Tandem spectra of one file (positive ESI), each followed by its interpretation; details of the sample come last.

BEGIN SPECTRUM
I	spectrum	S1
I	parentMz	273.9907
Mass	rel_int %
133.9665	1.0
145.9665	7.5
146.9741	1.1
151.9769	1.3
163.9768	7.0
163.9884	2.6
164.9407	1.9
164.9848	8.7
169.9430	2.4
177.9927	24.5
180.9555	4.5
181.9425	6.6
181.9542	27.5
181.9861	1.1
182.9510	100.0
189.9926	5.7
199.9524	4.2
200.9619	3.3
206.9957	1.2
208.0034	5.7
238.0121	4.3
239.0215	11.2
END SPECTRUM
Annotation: Reads as inorganic or metal-containing ion. Elutes at 1.0 min.

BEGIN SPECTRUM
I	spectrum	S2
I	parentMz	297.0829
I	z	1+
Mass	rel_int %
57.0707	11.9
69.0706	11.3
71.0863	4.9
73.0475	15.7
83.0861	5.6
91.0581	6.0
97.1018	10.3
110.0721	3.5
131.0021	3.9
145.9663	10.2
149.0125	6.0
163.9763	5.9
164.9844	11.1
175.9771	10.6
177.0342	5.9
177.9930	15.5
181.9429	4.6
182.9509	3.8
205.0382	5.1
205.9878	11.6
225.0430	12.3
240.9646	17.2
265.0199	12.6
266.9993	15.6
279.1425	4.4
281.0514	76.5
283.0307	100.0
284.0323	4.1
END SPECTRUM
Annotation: Low-mass fragments fit 83.0861 C6H11+, 69.0706 C5H9+, 57.0707 C4H9+. Elutes at 6.2 min.

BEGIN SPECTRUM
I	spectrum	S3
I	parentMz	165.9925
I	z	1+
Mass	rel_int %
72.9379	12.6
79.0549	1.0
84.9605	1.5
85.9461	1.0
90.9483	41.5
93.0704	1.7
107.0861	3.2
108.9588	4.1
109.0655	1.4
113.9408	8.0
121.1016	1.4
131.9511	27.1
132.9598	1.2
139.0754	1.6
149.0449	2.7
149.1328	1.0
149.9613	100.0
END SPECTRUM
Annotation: Reads as inorganic or metal-containing ion. Elutes at 4.4 min.

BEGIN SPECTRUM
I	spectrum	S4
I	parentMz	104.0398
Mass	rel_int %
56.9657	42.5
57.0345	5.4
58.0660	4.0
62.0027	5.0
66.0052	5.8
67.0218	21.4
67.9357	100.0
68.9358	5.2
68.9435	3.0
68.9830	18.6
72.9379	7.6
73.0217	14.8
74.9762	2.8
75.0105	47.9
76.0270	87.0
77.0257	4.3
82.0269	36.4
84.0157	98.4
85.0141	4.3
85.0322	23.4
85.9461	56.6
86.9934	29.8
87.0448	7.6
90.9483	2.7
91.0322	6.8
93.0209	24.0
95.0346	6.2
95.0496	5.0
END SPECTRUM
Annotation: No confident match or formula. Elutes at 0.5 min.

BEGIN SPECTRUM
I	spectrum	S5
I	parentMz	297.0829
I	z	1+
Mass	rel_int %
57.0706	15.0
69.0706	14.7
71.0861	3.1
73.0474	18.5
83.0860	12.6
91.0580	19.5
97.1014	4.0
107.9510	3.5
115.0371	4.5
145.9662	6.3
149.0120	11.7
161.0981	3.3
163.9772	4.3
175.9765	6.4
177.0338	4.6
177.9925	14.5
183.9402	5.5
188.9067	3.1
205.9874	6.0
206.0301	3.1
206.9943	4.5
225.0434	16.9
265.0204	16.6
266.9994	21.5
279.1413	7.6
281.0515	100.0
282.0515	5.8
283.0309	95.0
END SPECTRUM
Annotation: Likely iron adduct ion: FeC10H25O4S+. Elutes at 5.7 min.

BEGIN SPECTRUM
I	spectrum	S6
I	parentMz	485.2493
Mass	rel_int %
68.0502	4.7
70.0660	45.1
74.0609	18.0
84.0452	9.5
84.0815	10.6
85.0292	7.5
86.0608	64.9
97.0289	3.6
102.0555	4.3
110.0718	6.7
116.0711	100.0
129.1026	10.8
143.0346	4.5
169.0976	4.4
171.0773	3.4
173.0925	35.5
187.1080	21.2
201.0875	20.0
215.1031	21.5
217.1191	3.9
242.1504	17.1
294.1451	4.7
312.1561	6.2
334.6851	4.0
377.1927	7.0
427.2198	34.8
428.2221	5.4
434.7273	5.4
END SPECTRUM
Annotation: Low-mass fragments fit 173.0925 C7H13N2O3+, 129.1026 C6H13N2O+, 116.0711 C5H10NO2+, 110.0718 C5H8N3+, 86.0608 C4H8NO+, 85.0292 C4H5O2+, 84.0815 C5H10N+, 84.0452 C4H6NO+, 74.0609 C3H8NO+, 70.0660 C4H8N+. Elutes at 6.8 min.

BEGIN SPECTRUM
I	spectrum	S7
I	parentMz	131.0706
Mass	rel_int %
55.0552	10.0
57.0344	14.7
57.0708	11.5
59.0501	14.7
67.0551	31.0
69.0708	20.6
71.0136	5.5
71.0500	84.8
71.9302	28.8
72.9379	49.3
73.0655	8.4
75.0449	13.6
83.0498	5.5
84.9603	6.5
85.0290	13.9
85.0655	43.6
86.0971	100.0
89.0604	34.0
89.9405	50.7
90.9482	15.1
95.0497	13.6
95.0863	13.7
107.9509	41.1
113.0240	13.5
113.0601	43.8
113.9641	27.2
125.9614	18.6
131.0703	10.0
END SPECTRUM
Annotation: Losses from the precursor: H2O to 113.0601, C2H2O to 89.0604, CH2O2 to 85.0655, C2H4O2 to 71.0500. Low-mass fragments fit 113.0601 C6H9O2+, 89.0604 C4H9O2+, 85.0655 C5H9O+, 85.0290 C4H5O2+, 83.0498 C5H7O+, 75.0449 C3H7O2+, 73.0655 C4H9O+, 71.0500 C4H7O+, 71.0136 C3H3O2+, 69.0708 C5H9+, 67.0551 C5H7+, 59.0501 C3H7O+, 57.0708 C4H9+, 57.0344 C3H5O+, 55.0552 C4H7+. Elutes at 6.0 min.

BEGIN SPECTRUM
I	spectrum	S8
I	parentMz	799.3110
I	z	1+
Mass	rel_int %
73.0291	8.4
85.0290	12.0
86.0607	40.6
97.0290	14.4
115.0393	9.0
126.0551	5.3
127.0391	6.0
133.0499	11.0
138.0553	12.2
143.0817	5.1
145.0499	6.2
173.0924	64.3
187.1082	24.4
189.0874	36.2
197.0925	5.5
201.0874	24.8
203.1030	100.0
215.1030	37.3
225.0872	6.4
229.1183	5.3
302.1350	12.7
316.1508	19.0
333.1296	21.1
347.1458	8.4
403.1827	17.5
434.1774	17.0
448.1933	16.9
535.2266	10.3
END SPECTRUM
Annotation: Low-mass fragments fit 173.0924 C7H13N2O3+, 143.0817 C6H11N2O2+, 115.0393 C5H7O3+, 97.0290 C5H5O2+, 86.0607 C4H8NO+, 85.0290 C4H5O2+, 73.0291 C3H5O2+. Elutes at 6.6 min.

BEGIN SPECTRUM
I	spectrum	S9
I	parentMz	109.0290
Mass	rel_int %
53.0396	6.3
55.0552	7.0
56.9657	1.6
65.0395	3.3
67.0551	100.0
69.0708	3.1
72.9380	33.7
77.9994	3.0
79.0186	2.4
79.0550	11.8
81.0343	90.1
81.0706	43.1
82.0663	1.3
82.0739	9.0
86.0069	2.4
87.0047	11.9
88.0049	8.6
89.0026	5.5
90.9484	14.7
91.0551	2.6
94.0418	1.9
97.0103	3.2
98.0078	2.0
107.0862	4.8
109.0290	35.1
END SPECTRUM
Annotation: The ion is C6H5O2+. Elutes at 6.8 min.

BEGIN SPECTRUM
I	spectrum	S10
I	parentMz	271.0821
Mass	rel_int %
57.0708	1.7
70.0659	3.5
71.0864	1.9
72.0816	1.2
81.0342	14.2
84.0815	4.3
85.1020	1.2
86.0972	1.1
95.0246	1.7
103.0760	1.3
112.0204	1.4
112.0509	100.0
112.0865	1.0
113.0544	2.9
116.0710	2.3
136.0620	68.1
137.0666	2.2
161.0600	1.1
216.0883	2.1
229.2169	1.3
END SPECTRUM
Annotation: Low-mass fragments fit 112.0509 C4H6N3O+, 81.0342 C5H5O+. Elutes at 7.2 min.

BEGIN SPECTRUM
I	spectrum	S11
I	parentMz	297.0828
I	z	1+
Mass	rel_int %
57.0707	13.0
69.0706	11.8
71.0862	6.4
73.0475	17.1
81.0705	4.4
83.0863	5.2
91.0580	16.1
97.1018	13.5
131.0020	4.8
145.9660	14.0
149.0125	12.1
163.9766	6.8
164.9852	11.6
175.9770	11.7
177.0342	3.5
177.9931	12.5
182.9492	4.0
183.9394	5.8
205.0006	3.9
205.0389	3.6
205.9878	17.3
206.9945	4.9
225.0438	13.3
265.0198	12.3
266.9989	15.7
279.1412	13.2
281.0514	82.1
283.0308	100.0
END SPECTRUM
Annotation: Low-mass fragments fit 83.0863 C6H11+, 71.0862 C5H11+, 69.0706 C5H9+, 57.0707 C4H9+. Elutes at 5.2 min.

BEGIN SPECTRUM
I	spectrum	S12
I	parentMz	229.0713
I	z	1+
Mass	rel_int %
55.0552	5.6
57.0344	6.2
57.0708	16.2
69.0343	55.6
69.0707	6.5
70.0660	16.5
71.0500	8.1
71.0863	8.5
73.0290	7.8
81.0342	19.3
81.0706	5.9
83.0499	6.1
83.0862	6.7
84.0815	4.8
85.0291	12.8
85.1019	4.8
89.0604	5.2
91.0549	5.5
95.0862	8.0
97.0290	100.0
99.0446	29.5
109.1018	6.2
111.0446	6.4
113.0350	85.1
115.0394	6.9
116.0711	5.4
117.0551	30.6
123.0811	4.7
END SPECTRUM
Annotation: Losses from the precursor: C5H8O4 to 97.0290. Low-mass fragments fit 117.0551 C5H9O3+, 115.0394 C5H7O3+, 113.0350 C4H5N2O2+, 111.0446 C6H7O2+, 99.0446 C5H7O2+, 97.0290 C5H5O2+, 95.0862 C7H11+, 91.0549 C7H7+, 89.0604 C4H9O2+, 85.0291 C4H5O2+, 83.0862 C6H11+, 83.0499 C5H7O+, 81.0706 C6H9+, 81.0342 C5H5O+, 73.0290 C3H5O2+, 71.0863 C5H11+, 71.0500 C4H7O+, 70.0660 C4H8N+, 69.0707 C5H9+, 69.0343 C4H5O+, 57.0708 C4H9+, 57.0344 C3H5O+, 55.0552 C4H7+. Elutes at 6.7 min.

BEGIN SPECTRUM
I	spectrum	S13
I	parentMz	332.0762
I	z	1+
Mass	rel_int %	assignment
56.0504	1.2
60.0452	1.2
70.0660	16.8	C4H8N+
72.0816	4.9	C4H10N+
81.0342	15.6	C5H5O+
84.0450	3.1
84.0815	12.6	C5H10N+
86.0606	1.5
86.0971	7.4	C5H12N+
98.9847	1.2
110.0718	6.5	C5H8N3+
114.0666	1.5
116.0710	8.4	C5H10NO2+
129.1022	2.2
130.0502	1.1
130.0868	2.9
136.0620	100.0	C5H6N5+ loss of C5H9O6P
147.1133	1.7
156.0770	2.6
229.1180	1.4
END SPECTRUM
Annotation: Likely Deoxyadenosine monophosphate, Nc1ncnc2c1ncn2C1CC(O)C(COP(=O)(O)O)O1 or a close isomer (C10H14N5O6P, [M+H]+). Likely class: Purine nucleotides. Elutes at 6.9 min.
Candidates for C10H14N5O6P [M+H]+, with the chance of each: Deoxyadenosine monophosphate, Nc1ncnc2c1ncn2C1CC(O)C(COP(=O)(O)O)O1 19%; Nc1ncnc2c1ncn2C1CC(OP(=O)(O)O)C(CO)O1 9%; oxetanocin A 4-(dihydrogen phosphate), Nc1ncnc2c1ncn2C1OC(COP(=O)(O)O)C1CO 4%; not listed 68%

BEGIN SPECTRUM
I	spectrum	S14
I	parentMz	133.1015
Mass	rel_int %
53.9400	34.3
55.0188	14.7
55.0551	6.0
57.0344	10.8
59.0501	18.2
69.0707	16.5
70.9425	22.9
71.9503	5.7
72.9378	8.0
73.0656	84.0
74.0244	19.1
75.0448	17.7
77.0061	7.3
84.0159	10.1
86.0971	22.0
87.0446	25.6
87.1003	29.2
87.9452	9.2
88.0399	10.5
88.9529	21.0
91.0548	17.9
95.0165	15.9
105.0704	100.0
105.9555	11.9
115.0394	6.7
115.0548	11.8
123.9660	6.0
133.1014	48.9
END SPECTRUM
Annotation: Losses from the precursor: C2H4 to 105.0704, C3H6 to 91.0548. Low-mass fragments fit 105.0704 C8H9+, 91.0548 C7H7+, 69.0707 C5H9+, 55.0551 C4H7+. Elutes at 6.3 min.

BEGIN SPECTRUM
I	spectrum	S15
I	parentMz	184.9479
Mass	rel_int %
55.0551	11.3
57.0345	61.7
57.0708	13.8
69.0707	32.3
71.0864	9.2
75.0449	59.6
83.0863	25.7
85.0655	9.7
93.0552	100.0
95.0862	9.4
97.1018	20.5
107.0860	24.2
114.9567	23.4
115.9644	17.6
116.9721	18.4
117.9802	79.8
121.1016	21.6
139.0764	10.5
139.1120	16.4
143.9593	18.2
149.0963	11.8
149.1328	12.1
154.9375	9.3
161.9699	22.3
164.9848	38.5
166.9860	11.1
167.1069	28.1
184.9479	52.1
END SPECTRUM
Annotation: Unknown. Elutes at 0.8 min.

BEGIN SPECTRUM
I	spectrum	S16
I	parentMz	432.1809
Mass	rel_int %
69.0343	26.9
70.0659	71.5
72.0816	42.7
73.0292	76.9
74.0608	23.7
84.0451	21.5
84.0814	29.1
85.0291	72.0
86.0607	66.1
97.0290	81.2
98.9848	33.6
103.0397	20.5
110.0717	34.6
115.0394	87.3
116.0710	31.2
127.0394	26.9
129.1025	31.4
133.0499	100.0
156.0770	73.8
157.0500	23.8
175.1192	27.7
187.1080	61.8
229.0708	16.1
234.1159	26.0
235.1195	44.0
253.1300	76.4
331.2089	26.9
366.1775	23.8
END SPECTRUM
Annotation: Ranked ion formulas (unconfirmed): C18H30N3O7S+ 0.14. Low-mass fragments fit 156.0770 C6H10N3O2+, 127.0394 C6H7O3+, 116.0710 C5H10NO2+, 115.0394 C5H7O3+, 110.0717 C5H8N3+, 103.0397 C4H7O3+, 97.0290 C5H5O2+, 86.0607 C4H8NO+, 85.0291 C4H5O2+, 84.0814 C5H10N+, 84.0451 C4H6NO+, 74.0608 C3H8NO+, 73.0292 C3H5O2+, 72.0816 C4H10N+, 70.0659 C4H8N+, 69.0343 C4H5O+. Elutes at 6.6 min.

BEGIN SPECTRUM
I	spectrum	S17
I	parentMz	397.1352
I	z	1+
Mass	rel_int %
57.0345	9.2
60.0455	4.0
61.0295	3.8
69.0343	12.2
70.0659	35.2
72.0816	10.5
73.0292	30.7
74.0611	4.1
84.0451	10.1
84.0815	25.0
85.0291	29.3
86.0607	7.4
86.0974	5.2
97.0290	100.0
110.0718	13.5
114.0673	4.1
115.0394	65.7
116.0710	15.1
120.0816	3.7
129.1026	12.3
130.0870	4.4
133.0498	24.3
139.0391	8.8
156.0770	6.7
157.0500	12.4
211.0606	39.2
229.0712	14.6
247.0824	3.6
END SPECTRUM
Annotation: Ranked ion formulas (unconfirmed): C16H21N4O8+ 0.41. Losses from the precursor: C12H20O10 to 73.0292. Low-mass fragments fit 156.0770 C6H10N3O2+, 129.1026 C6H13N2O+, 116.0710 C5H10NO2+, 115.0394 C5H7O3+, 110.0718 C5H8N3+, 97.0290 C5H5O2+, 86.0974 C5H12N+, 86.0607 C4H8NO+, 85.0291 C4H5O2+, 84.0815 C5H10N+, 84.0451 C4H6NO+, 73.0292 C3H5O2+, 72.0816 C4H10N+, 70.0659 C4H8N+, 69.0343 C4H5O+, 57.0345 C3H5O+. Elutes at 6.6 min.

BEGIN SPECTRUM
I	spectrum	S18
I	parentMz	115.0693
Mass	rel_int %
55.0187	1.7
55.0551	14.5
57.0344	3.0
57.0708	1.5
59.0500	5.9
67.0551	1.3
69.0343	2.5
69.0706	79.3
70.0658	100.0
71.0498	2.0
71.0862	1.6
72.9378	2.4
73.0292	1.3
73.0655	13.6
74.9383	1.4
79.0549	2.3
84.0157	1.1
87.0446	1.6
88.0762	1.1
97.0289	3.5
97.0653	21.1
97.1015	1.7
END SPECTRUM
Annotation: Unassigned. Elutes at 0.3 min.

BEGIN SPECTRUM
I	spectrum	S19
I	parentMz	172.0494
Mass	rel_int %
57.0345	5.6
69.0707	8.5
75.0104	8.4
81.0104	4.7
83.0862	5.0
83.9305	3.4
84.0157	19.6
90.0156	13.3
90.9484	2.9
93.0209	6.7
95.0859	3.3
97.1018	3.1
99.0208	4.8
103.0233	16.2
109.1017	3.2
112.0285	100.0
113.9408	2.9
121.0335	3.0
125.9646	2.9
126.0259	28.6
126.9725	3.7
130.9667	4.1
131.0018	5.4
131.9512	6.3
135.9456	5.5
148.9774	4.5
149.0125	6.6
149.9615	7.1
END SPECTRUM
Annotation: Losses from the precursor: C2H4O2 to 112.0285. Elutes at 1.3 min.

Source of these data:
Species: Mus musculus
Acquired on: Q-Exactive
Study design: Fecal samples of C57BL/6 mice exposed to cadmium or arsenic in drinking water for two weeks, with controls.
Sample: material: feces; medium: drinking water; strain: C57BL/6; time: 2 weeks exposure; method: nanoLC Q-Exactive positive DDA
Data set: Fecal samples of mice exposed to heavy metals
